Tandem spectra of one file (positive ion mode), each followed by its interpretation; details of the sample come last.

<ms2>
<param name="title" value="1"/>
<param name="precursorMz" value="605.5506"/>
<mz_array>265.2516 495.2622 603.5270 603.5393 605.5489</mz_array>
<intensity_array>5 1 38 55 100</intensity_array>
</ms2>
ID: Best ion formula, uncertain: C39H73O4+.

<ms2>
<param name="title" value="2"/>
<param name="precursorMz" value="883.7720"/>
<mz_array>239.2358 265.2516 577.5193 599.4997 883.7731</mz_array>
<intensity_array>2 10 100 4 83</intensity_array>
<annotation>"" "C18H33O+" "C37H69O4+" "" "precursor"</annotation>
</ms2>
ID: Best ion formula, uncertain: C57H103O6+.

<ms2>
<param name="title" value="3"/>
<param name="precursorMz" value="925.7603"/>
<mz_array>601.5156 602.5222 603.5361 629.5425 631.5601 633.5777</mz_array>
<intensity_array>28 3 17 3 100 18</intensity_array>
<annotation>"C39H69O4+" "" "C39H71O4+" "" "C43H76K+" ""</annotation>
</ms2>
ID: Best ion formula, uncertain: C57H106KO6+.

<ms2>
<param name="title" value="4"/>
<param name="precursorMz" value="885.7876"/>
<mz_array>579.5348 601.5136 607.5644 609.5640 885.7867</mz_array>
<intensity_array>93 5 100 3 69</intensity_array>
<annotation>"" "C37H70NaO4+" "" "" "precursor"</annotation>
</ms2>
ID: Best ion formula, uncertain: C55H106NaO6+. Likely class: Glycerolipids.

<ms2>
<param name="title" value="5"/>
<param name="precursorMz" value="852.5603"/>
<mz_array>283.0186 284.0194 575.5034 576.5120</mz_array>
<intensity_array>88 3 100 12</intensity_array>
<annotation>"" "" "C37H67O4+" ""</annotation>
</ms2>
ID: Best ion formula, uncertain: C43H83NO13P+.

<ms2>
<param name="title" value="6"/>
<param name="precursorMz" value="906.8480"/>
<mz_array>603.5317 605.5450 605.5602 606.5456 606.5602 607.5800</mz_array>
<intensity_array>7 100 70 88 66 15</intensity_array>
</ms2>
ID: Composition C57H112NO6+; not identified further.

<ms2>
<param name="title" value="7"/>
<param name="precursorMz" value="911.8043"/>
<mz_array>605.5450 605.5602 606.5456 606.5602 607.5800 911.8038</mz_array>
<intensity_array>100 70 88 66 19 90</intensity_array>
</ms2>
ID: Best ion formula, uncertain: C59H107O6+.

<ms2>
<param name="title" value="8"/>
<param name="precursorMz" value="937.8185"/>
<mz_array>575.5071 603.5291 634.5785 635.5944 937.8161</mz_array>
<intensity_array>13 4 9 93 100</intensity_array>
<annotation>"" "C37H72NaO4+" "" "" "precursor"</annotation>
</ms2>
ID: Best ion formula, uncertain: C59H110NaO6+.

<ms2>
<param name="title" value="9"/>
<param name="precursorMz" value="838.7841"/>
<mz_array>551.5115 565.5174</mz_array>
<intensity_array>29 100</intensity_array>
<annotation>"" "C36H69O4+"</annotation>
</ms2>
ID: Best ion formula, uncertain: C52H104NO6+.

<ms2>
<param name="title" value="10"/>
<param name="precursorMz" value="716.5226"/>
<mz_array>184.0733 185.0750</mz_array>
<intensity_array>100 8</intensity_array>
<annotation>"C5H15NO4P+" ""</annotation>
</ms2>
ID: Best ion formula, uncertain: C39H75NO8P+.

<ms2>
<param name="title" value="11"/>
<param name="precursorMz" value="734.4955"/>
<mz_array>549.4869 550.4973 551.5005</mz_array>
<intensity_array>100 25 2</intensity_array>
<annotation>"C35H65O4+ loss of C3H8NO6P" "C31H69NO4P+ loss of C7H4O6" ""</annotation>
</ms2>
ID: C38H73NO10P+; most likely C38H72NO10P as [M+H]+. No structure assigned.

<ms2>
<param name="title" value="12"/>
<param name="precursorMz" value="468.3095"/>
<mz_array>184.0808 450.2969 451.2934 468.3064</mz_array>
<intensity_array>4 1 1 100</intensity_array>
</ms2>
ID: Best ion formula, uncertain: C22H47NO7P+.

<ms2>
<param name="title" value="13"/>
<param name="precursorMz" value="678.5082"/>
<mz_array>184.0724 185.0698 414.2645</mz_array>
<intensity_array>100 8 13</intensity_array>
<annotation>"C5H15NO4P+" "" ""</annotation>
</ms2>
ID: C36H73NO8P+; most likely C36H72NO8P as [M+H]+. No structure assigned. Likely class: Glycerophospholipids.

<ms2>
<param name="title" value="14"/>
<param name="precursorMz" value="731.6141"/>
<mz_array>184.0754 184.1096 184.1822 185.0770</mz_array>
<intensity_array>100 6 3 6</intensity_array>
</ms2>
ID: Candidate ion formulas, none certain: C41H83N2O8+ 0.34. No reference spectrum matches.

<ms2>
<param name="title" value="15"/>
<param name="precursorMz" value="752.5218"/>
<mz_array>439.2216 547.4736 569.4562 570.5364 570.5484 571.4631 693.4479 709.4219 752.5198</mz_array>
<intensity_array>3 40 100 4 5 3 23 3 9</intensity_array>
<annotation>"" "C35H63O4+" "" "" "C35H72NO4+ loss of C5H4NaO4P" "" "C37H67NaO8P+ loss of C3H9N" "" "precursor"</annotation>
</ms2>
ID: C40H76NNaO8P+; most likely C40H76NO8P as [M+Na]+. No structure assigned.
